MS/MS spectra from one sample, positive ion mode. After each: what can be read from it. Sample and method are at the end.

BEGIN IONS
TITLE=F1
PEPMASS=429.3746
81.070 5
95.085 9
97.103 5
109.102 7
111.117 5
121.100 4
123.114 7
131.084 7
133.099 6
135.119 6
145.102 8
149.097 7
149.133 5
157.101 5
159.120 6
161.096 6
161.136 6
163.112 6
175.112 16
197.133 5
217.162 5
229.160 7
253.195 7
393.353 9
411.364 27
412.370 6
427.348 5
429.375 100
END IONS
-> C29H49O2+; most likely C29H48O2 as [M+H]+. No structure assigned. Confidence 0.77. RT 9.4 min.
Chance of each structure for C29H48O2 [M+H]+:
- CCC(CCC(C)C1CCC2C3C(=O)C=C4CC(O)CCC4(C)C3CCC12C)C(C)C, p=12%
- CCC(CCC(C)C1CCC2C3C(C=O)=C4CC(O)CCC4(C)C3CCC12C)C(C)C, p=8%
- Stigmastane-3,6-dione, CCC(CCC(C)C1CCC2C3CC(=O)C4CC(=O)CCC4(C)C3CCC12C)C(C)C, p=4%
- something else, p=76%
Peak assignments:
- m/z 429.375 C29H49O2+ (precursor)
- m/z 411.364 C29H47O+ (H2O lost)
- m/z 393.353 C29H45+ (2 H2O lost)
- m/z 229.160 C16H21O+
- m/z 197.133 C15H17+
- m/z 175.112 C12H15O+
- m/z 163.112 C11H15O+
- m/z 161.096 C11H13O+
- m/z 157.101 C12H13+
- m/z 149.133 C11H17+
- m/z 149.097 C10H13O+
- m/z 145.102 C11H13+
- m/z 135.119 C10H15+
- m/z 131.084 C10H11+
- m/z 121.100 C9H13+
- m/z 111.117 C8H15+
- m/z 109.102 C8H13+
- m/z 95.085 C7H11+
- m/z 81.070 C6H9+

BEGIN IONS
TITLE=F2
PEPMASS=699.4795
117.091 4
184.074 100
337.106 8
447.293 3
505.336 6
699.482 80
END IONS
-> A weak lead: PC 30:4, C38H68NO8P, [M+H]+. What was isolated is the M+1 isotope of that ion. Confidence 0.57. RT 9.1 min.

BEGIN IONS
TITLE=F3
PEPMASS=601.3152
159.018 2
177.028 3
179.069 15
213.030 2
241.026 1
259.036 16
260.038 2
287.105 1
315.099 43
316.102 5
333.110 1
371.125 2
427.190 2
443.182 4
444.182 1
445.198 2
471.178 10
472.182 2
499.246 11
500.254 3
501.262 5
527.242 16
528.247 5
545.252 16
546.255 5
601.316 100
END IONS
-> C28H51NaO10P+; most likely C28H51O10P as [M+Na]+. No structure assigned. A better scan would help confirm this. Confidence 0.78. RT 8.2 min.
Peak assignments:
- m/z 601.316 C28H51NaO10P+ (precursor)
- m/z 545.252 C24H43NaO10P+ (C4H8 lost)
- m/z 527.242 C24H41NaO9P+ (C4H10O lost)
- m/z 471.178 C20H33NaO9P+
- m/z 443.182 C19H33NaO8P+
- m/z 177.028 C4H11NaO4P+
- m/z 159.018 C4H9NaO3P+

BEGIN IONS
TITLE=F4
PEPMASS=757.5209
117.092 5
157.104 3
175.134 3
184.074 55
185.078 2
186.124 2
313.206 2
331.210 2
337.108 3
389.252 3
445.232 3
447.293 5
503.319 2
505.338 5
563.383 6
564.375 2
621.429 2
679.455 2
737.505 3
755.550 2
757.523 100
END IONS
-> Tentative composition C42H75N2NaO6P+. This ion alone may not settle the call. Confidence 0.80. RT 9.4 min.
Peak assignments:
- m/z 757.523 C42H75N2NaO6P+ (precursor)
- m/z 175.134 C9H19O3+
- m/z 117.092 C6H13O2+

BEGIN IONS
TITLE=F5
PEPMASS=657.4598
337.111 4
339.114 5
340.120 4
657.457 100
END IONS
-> Tentative composition C34H66NaO10+. A better scan would help confirm this. RT 8.5 min.

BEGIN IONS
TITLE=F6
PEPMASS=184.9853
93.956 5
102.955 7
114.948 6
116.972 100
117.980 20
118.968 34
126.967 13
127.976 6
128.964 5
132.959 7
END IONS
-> Reads as inorganic or metal-containing ion. Confidence 0.80. RT 9.9 min.

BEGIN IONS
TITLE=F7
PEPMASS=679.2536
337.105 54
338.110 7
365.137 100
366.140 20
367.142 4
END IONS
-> Candidate ion formulas, none certain: C40H39O10+ 0.13. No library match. RT 10.1 min.

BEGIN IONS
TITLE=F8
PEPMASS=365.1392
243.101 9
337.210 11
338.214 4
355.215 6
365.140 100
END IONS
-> Tentative composition C20H22NaO5+. A better scan would help confirm this. RT 8.1 min.

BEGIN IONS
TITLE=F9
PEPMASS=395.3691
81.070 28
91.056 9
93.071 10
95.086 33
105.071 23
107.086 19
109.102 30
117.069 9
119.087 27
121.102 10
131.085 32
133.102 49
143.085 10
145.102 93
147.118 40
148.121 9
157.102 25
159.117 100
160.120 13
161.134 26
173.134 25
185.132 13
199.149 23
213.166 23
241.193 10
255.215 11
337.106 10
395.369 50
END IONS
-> C29H47+; most likely C29H50O2 as [M+H-2H2O]+. No structure assigned. Confidence 0.90. RT 9.3 min.
Peak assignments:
- m/z 395.369 C29H47+ (precursor)
- m/z 241.193 C18H25+
- m/z 213.166 C16H21+
- m/z 199.149 C15H19+
- m/z 185.132 C14H17+
- m/z 173.134 C13H17+
- m/z 161.134 C12H17+
- m/z 159.117 C12H15+
- m/z 157.102 C12H13+
- m/z 147.118 C11H15+
- m/z 145.102 C11H13+
- m/z 143.085 C11H11+
- m/z 133.102 C10H13+
- m/z 131.085 C10H11+
- m/z 121.102 C9H13+
- m/z 119.087 C9H11+
- m/z 117.069 C9H9+
- m/z 109.102 C8H13+
- m/z 107.086 C8H11+
- m/z 105.071 C8H9+
- m/z 95.086 C7H11+
- m/z 93.071 C7H9+
- m/z 91.056 C7H7+
- m/z 81.070 C6H9+

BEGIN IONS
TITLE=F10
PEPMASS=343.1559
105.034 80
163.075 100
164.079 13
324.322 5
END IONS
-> Tentatively Di(propylene glycol) dibenzoate, CC(COCC(C)OC(=O)c1ccccc1)OC(=O)c1ccccc1 (C20H22O5, [M+H]+). Confidence 0.61. RT 8.6 min.
Chance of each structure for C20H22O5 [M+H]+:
- Di(propylene glycol) dibenzoate, CC(COCC(C)OC(=O)c1ccccc1)OC(=O)c1ccccc1, p=61%
- 2-(2-benzoyloxypropoxy)propyl benzoate, CC(COC(=O)c1ccccc1)OCC(C)OC(=O)c1ccccc1, p=11%
- 3-(3-benzoyloxypropoxy)propyl benzoate, O=C(OCCCOCCCOC(=O)c1ccccc1)c1ccccc1, p=10%
- 2-(1-benzoyloxypropan-2-yloxy)propyl benzoate, CC(COC(=O)c1ccccc1)OC(C)COC(=O)c1ccccc1, p=9%
- something else, p=9%
Peak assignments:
- m/z 163.075 C10H11O2+
- m/z 105.034 C7H5O+

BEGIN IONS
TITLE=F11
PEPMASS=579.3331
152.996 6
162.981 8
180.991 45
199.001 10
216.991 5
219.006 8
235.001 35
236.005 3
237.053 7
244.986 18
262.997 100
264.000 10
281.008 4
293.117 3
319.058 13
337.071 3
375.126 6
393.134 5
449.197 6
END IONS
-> Tentative composition C28H52O10P+. A better scan would help confirm this. RT 8.2 min.

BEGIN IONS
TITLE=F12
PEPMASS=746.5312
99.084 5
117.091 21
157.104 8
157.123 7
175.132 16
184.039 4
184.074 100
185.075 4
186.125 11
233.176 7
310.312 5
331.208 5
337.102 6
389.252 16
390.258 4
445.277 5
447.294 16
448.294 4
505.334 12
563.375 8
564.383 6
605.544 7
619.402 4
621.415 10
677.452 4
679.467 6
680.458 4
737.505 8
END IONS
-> Candidate ion formulas, none certain: C40H77NO9P+ 0.29. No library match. RT 9.4 min.

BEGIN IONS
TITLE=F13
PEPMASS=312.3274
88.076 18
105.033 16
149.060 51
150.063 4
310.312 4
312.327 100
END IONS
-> Tentative composition C20H42NO+. A better scan would help confirm this. RT 8.9 min.

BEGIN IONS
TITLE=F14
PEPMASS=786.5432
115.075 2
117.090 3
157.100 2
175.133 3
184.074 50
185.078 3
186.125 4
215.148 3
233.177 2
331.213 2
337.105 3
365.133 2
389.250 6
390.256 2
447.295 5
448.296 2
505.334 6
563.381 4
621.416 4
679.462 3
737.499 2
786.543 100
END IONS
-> Tentative composition C44H78NNaO7P+. This ion alone may not settle the call. Confidence 0.77. RT 9.6 min.
Peak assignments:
- m/z 786.543 C44H78NNaO7P+ (precursor)
- m/z 186.125 C11H17NNa+
- m/z 175.133 C9H19O3+
- m/z 117.090 C6H13O2+

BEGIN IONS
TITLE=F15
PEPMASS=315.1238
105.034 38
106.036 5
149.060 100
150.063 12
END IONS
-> Likely Diethylene glycol dibenzoate, O=C(OCCOCCOC(=O)c1ccccc1)c1ccccc1 or a close isomer (C18H18O5, [M+H]+). Confidence 0.89. RT 9.5 min.
Chance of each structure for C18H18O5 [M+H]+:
- Diethylene glycol dibenzoate, O=C(OCCOCCOC(=O)c1ccccc1)c1ccccc1, p=42%
- something else, p=58%
Peak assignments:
- m/z 149.060 C9H9O2+
- m/z 105.034 C7H5O+

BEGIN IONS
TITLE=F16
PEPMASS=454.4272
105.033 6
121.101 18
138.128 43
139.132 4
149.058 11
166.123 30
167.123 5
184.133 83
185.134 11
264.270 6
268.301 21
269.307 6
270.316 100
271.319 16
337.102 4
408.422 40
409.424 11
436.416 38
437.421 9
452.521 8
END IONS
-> [M+H]+ of C28H55NO3; a weak lead is 10-(octadecylamino)-10-oxodecanoic acid, CCCCCCCCCCCCCCCCCCNC(=O)CCCCCCCCC(=O)O or something close to it. A better scan would help confirm this. Confidence 0.63. RT 9.2 min.
Chance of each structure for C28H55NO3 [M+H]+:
- 10-(octadecylamino)-10-oxodecanoic acid, CCCCCCCCCCCCCCCCCCNC(=O)CCCCCCCCC(=O)O, p=63%
- something else, p=37%
Peak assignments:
- m/z 436.416 C28H54NO2+ (H2O lost)
- m/z 408.422 C27H54NO+ (CH2O2 lost)
- m/z 270.316 C18H40N+
- m/z 268.301 C18H38N+
- m/z 264.270 C18H34N+
- m/z 184.133 C10H18NO2+
- m/z 166.123 C10H16NO+
- m/z 138.128 C9H16N+
- m/z 121.101 C9H13+
- m/z 105.033 C7H5O+

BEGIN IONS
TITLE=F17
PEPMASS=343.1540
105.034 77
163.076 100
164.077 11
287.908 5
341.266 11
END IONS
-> Tentatively Di(propylene glycol) dibenzoate, CC(COCC(C)OC(=O)c1ccccc1)OC(=O)c1ccccc1 (C20H22O5, [M+H]+). Confidence 0.61. RT 9.4 min.
Chance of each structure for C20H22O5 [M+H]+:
- Di(propylene glycol) dibenzoate, CC(COCC(C)OC(=O)c1ccccc1)OC(=O)c1ccccc1, p=61%
- 2-(2-benzoyloxypropoxy)propyl benzoate, CC(COC(=O)c1ccccc1)OCC(C)OC(=O)c1ccccc1, p=11%
- 3-(3-benzoyloxypropoxy)propyl benzoate, O=C(OCCCOCCCOC(=O)c1ccccc1)c1ccccc1, p=10%
- 2-(1-benzoyloxypropan-2-yloxy)propyl benzoate, CC(COC(=O)c1ccccc1)OC(C)COC(=O)c1ccccc1, p=9%
- something else, p=9%
Peak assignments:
- m/z 163.076 C10H11O2+
- m/z 105.034 C7H5O+

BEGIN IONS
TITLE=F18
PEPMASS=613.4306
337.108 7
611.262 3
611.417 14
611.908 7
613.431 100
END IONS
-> Composition C32H62NaO9+; not identified further. This ion alone may not settle the call. RT 8.5 min.

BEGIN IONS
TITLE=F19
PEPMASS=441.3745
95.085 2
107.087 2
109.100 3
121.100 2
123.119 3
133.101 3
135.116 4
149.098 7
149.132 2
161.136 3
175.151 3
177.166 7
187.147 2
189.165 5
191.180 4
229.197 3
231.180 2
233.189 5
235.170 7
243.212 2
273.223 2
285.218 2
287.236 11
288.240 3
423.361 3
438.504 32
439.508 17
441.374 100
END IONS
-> Composition C30H49O2+; not identified further. Confidence 1.00. RT 8.9 min.
Peak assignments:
- m/z 441.374 C30H49O2+ (precursor)
- m/z 423.361 C30H47O+ (H2O lost)
- m/z 287.236 C20H31O+
- m/z 273.223 C19H29O+
- m/z 243.212 C18H27+
- m/z 235.170 C15H23O2+
- m/z 233.189 C16H25O+
- m/z 229.197 C17H25+
- m/z 191.180 C14H23+
- m/z 189.165 C14H21+
- m/z 187.147 C14H19+
- m/z 177.166 C13H21+
- m/z 149.132 C11H17+
- m/z 149.098 C10H13O+
- m/z 135.116 C10H15+
- m/z 133.101 C10H13+
- m/z 121.100 C9H13+
- m/z 109.100 C8H13+
- m/z 107.087 C8H11+
- m/z 95.085 C7H11+

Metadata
Source: Homo sapiens
MS platform: maXis
Preparation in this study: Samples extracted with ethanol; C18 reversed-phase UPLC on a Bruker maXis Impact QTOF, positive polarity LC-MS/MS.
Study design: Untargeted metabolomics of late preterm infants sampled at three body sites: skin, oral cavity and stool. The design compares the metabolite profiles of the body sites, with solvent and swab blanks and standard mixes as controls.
Clinical group: healthy late preterm infant
Method: C18 RP-UPLC maXis Impact positive mode
Material: feces
